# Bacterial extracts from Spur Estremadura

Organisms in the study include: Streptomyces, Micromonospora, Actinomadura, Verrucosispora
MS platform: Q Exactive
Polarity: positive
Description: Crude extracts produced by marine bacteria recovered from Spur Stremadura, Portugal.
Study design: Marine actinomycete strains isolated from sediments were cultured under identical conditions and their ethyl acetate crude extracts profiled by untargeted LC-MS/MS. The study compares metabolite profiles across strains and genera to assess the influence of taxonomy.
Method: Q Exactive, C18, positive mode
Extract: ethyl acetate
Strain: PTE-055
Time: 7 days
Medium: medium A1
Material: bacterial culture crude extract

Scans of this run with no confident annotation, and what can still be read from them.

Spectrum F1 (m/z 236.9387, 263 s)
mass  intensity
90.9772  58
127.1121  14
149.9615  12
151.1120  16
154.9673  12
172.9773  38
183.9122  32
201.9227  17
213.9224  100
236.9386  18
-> Likely inorganic or metal-containing ion. Estimated probability 0.80.

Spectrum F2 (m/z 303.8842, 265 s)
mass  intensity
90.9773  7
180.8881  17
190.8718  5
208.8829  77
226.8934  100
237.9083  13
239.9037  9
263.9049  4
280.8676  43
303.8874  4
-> Likely inorganic or metal-containing ion. Estimated probability 0.80.

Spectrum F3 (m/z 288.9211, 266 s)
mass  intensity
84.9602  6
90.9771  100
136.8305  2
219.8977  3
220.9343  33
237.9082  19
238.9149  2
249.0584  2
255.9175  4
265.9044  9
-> Likely inorganic or metal-containing ion. Estimated probability 0.80.

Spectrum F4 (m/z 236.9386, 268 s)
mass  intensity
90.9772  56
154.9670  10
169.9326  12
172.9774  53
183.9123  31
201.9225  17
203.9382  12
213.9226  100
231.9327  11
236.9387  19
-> Likely inorganic or metal-containing ion. Estimated probability 0.80.

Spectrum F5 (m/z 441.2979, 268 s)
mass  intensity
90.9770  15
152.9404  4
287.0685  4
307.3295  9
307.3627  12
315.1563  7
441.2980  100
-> Best ion formula, uncertain: C26H42NaO4+. A better scan would help confirm this.

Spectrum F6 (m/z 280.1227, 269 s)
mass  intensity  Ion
90.9771  4
194.0497  6  C7H8N5S+ loss of C5H10O
196.0651  100  C7H10N5S+ loss of C5H8O
208.0653  3
212.0604  3
215.9190  3
224.0596  3
245.0852  5  C12H13N4S+ loss of H2O + NH3
262.1120  15  C12H16N5S+ loss of H2O
280.1226  25  C12H18N5OS+ precursor
-> Best ion formula, uncertain: C12H18N5OS+. Estimated probability 0.67.
Ranked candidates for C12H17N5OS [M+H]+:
- 17% CSc1nc(N(C)CC=C(C)CO)c2[nH]cnc2n1 (in silico)
- 83% other

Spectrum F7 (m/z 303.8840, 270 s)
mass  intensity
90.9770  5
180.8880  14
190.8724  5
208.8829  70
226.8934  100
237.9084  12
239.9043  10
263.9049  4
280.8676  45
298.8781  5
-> Likely inorganic or metal-containing ion. Estimated probability 0.80.

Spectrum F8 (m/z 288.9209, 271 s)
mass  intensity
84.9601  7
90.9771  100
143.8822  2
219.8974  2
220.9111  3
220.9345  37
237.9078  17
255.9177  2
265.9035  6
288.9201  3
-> Likely inorganic or metal-containing ion. Estimated probability 0.80.

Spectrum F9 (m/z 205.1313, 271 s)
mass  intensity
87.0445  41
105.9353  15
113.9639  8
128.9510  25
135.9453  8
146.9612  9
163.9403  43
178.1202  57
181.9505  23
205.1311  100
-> Likely inorganic or metal-containing ion. A better scan would help confirm this. Estimated probability 0.78.

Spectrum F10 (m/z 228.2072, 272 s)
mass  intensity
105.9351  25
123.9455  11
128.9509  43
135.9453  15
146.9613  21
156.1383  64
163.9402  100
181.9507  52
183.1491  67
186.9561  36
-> Likely inorganic or metal-containing ion. Estimated probability 0.80.

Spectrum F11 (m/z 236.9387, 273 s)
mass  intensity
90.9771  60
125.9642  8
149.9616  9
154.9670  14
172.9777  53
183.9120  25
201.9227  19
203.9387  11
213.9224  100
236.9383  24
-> Likely inorganic or metal-containing ion. Estimated probability 0.80.

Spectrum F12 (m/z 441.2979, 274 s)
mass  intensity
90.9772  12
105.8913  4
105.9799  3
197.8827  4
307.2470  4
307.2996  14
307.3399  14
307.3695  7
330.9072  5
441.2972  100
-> Best ion formula, uncertain: C26H42NaO4+. A better scan would help confirm this.

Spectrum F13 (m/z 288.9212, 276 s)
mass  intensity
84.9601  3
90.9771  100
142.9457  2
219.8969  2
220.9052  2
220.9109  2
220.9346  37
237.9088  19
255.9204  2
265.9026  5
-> Likely inorganic or metal-containing ion. Estimated probability 0.80.

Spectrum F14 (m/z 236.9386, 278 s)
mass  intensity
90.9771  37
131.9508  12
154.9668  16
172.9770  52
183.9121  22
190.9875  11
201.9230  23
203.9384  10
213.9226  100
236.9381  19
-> Likely inorganic or metal-containing ion. Estimated probability 0.80.

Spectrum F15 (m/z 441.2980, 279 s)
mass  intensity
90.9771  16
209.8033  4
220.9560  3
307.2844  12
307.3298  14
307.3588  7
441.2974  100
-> Best ion formula, uncertain: C26H42NaO4+. A better scan would help confirm this.

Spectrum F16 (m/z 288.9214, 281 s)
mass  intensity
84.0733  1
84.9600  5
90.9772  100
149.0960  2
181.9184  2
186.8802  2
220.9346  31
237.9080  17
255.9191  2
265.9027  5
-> Likely inorganic or metal-containing ion. Estimated probability 0.80.

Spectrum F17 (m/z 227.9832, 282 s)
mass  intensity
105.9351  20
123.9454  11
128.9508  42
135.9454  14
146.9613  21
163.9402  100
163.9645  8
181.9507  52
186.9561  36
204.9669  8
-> Likely inorganic or metal-containing ion. Estimated probability 0.80.

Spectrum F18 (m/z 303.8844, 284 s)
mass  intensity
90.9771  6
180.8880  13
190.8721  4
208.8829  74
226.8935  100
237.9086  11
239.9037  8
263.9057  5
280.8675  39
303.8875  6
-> Likely inorganic or metal-containing ion. Estimated probability 0.80.

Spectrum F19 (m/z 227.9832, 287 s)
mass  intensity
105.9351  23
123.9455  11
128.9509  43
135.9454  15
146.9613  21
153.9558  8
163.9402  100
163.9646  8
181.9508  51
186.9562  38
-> Likely inorganic or metal-containing ion. Estimated probability 0.80.

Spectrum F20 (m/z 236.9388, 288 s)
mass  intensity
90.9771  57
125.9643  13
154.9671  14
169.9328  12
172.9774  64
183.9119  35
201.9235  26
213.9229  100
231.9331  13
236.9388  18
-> Likely inorganic or metal-containing ion. Estimated probability 0.80.

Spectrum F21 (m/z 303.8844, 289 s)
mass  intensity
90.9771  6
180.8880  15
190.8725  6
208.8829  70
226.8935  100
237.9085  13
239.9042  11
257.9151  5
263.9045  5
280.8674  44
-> Likely inorganic or metal-containing ion. Estimated probability 0.80.

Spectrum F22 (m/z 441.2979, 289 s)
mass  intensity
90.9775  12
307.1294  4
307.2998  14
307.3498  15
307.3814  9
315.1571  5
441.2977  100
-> Best ion formula, uncertain: C26H42NaO4+. A better scan would help confirm this.

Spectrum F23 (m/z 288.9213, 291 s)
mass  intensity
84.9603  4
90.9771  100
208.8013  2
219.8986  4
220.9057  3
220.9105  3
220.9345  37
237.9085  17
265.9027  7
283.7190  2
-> Likely inorganic or metal-containing ion. Estimated probability 0.80.

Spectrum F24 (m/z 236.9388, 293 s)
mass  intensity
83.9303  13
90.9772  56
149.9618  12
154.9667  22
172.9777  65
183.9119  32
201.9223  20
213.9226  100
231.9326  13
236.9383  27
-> Likely inorganic or metal-containing ion. Estimated probability 0.80.

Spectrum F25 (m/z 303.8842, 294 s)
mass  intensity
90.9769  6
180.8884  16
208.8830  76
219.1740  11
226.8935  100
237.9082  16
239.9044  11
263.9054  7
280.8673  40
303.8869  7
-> Likely inorganic or metal-containing ion. Estimated probability 0.80.

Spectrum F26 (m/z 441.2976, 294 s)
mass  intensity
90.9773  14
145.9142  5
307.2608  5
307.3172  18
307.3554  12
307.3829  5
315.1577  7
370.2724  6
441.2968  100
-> Best ion formula, uncertain: C26H42NaO4+. A better scan would help confirm this.

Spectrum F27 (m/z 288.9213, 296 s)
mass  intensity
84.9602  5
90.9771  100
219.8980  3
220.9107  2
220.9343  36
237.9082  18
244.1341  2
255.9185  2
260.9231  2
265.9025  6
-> Likely inorganic or metal-containing ion. Estimated probability 0.80.

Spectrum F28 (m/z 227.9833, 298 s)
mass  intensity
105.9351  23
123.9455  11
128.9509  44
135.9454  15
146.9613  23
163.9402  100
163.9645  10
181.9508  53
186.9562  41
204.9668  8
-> Likely inorganic or metal-containing ion. Estimated probability 0.80.

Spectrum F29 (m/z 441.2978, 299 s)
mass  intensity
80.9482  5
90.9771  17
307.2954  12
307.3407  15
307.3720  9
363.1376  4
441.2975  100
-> Best ion formula, uncertain: C26H42NaO4+. A better scan would help confirm this.

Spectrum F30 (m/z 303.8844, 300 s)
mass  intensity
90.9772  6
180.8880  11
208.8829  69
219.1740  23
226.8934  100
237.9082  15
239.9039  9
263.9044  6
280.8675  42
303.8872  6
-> Likely inorganic or metal-containing ion. Estimated probability 0.80.

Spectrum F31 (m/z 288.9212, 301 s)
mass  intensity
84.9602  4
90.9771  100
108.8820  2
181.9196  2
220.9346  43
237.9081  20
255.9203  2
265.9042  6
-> Likely inorganic or metal-containing ion. Estimated probability 0.80.

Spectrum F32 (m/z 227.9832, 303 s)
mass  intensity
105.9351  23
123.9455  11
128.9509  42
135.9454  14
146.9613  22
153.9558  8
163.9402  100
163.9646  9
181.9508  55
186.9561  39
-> Likely inorganic or metal-containing ion. Estimated probability 0.80.

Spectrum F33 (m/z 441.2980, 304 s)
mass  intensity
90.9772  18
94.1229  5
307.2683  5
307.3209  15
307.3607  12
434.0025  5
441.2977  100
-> Best ion formula, uncertain: C26H42NaO4+. A better scan would help confirm this.

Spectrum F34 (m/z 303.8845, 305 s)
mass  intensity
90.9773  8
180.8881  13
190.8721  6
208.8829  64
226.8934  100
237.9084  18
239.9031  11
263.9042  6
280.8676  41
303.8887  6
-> Likely inorganic or metal-containing ion. Estimated probability 0.80.
